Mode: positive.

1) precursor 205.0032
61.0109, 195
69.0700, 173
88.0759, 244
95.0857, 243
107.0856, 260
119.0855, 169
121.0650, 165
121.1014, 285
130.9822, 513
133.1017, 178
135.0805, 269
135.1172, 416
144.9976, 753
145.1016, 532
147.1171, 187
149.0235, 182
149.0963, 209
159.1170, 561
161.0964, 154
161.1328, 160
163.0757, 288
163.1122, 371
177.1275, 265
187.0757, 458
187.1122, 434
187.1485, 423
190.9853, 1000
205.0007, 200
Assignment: Likely iron adduct ion: FeC5H11NO4+. This scan alone may not settle the call. Confidence 0.89. Observed at 2.5 min.

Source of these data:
MS platform: Q Exactive HF
Study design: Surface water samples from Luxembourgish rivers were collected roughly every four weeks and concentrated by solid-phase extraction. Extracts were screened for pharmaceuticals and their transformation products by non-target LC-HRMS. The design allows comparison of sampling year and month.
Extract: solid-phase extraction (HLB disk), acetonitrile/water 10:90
Setting: river, Luxembourg monitoring
Material: river surface water
Method: LC-HRMS Q Exactive HF, positive mode
Data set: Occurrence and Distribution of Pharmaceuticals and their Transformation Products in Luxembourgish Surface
